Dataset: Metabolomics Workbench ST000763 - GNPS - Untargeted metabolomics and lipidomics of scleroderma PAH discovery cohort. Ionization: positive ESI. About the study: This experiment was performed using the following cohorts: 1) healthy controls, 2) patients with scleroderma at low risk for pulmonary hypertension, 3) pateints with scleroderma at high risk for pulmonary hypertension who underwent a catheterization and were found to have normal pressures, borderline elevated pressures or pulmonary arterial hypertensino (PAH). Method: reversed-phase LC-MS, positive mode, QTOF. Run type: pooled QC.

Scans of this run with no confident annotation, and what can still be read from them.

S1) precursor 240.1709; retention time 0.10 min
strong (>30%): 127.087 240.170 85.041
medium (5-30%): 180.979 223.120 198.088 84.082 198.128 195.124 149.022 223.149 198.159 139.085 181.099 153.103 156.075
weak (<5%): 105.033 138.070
Low-mass fragments fit 153.103 C8H13N2O+, 84.082 C5H10N+.

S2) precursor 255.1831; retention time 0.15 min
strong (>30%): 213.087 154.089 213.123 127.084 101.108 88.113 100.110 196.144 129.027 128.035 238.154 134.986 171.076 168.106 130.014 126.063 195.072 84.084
Low-mass fragments fit 101.108 C5H13N2+.

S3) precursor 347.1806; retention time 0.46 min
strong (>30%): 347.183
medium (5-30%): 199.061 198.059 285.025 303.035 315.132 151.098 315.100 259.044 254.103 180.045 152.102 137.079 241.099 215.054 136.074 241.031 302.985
Unassigned.

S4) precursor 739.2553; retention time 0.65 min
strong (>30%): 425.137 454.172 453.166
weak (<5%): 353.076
Ranked ion formulas (unconfirmed): C33H43N2O17+ (90% of fragment height).

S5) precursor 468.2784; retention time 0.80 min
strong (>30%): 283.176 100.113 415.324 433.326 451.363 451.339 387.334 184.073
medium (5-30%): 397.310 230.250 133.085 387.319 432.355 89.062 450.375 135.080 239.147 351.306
Low-mass fragments fit 100.113 C6H14N+.

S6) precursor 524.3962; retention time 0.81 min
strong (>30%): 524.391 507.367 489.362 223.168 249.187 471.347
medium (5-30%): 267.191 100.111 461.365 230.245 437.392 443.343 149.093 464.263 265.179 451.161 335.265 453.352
Mass differences fit H2O + NH3 to 489.362. Low-mass fragments fit 100.111 C6H14N+.

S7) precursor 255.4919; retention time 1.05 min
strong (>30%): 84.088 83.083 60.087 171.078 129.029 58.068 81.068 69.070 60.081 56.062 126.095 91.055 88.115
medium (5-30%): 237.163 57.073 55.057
No annotation.

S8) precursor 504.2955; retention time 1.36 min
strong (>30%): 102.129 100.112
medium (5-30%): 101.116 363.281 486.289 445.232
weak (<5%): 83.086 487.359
Low-mass fragments fit 102.129 C6H16N+, 100.112 C6H14N+.

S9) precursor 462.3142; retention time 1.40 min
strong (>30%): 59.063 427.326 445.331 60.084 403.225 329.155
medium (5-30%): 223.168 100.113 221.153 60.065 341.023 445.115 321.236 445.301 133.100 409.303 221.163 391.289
Low-mass fragments fit 133.100 C10H13+, 100.113 C6H14N+.

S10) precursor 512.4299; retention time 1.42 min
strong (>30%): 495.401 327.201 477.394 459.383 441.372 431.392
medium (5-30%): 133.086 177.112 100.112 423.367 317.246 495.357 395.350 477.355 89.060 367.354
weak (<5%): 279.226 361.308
Mass differences fit H2O + NH3 to 477.394. Low-mass fragments fit 100.112 C6H14N+, 89.060 C4H9O2+.

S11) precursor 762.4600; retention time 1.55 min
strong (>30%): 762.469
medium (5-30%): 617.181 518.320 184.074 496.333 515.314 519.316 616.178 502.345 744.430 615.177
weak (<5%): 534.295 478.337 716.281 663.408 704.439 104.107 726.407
Low-mass fragments fit 104.107 C5H14NO+.

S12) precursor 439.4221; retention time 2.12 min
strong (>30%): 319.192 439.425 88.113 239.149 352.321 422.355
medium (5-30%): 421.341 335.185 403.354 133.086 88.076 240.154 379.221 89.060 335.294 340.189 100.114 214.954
Low-mass fragments fit 89.060 C4H9O2+, 88.113 C5H14N+, 88.076 C4H10NO+.

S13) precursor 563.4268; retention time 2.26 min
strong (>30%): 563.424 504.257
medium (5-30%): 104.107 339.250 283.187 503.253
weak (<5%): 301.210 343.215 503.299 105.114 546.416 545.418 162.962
Low-mass fragments fit 105.114 C3H13N4+, 104.107 C5H14NO+. Possible markers: 104.107 (choline).

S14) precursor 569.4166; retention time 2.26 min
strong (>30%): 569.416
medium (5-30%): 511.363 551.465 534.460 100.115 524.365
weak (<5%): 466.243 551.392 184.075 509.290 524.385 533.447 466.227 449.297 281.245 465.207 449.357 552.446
Best ion formula, uncertain: C34H58NaO5+. This ion alone may not settle the call.

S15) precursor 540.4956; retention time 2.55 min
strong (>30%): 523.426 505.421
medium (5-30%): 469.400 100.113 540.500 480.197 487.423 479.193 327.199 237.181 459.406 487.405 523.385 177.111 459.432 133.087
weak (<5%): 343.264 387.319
Low-mass fragments fit 133.087 C6H13O3+, 100.113 C6H14N+.

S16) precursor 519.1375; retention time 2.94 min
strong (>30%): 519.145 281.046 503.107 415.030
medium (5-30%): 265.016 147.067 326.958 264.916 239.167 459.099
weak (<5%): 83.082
Reads as siloxane background ion. Confidence 0.95.

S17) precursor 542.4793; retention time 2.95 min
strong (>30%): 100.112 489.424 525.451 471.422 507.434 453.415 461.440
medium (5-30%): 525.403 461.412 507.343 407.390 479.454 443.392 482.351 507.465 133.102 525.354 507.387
Mass differences fit NH3 to 525.451. Low-mass fragments fit 133.102 C10H13+, 100.112 C6H14N+.

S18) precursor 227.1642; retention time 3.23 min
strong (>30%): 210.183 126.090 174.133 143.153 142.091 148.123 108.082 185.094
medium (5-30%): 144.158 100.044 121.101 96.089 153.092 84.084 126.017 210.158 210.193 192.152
Best ion formula, uncertain: C13H23O3+. This spectrum alone may not be enough to confirm it. Much of the strong signal is not assigned to this ion.

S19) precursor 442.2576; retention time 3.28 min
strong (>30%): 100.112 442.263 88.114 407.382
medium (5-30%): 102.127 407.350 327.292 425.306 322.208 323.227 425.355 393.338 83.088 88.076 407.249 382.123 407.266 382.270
Low-mass fragments fit 100.112 C6H14N+, 88.076 C4H10NO+.

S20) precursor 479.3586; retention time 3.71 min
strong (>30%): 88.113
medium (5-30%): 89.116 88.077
Low-mass fragments fit 88.113 C5H14N+, 88.077 C4H10NO+.

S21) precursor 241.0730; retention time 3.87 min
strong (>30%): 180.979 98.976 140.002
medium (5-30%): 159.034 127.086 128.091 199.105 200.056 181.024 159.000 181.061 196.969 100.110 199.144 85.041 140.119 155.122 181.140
Reads as metal adduct ion. Confidence 0.86.

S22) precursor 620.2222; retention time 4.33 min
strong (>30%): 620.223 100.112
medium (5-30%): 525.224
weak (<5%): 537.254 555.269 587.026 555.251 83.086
Low-mass fragments fit 100.112 C6H14N+, 83.086 C6H11+.

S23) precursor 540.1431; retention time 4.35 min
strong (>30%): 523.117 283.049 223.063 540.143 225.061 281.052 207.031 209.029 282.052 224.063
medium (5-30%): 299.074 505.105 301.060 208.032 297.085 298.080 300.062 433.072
Mass differences fit NH3 to 523.117, H2O + NH3 to 505.105.

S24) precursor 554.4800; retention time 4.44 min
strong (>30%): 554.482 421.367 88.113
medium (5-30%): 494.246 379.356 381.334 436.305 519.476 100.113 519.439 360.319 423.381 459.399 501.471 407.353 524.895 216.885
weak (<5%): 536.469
Low-mass fragments fit 100.113 C6H14N+, 88.113 C5H14N+.

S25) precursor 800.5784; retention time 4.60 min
strong (>30%): 800.574 [C44H83NO9P+ (precursor)] 782.565 [C44H81NO8P+]
medium (5-30%): 184.073 [C5H15NO4P+]
weak (<5%): 392.287
A weak lead: PC 36:3;O, C44H82NO9P, [M+H]+. Confidence 0.58.
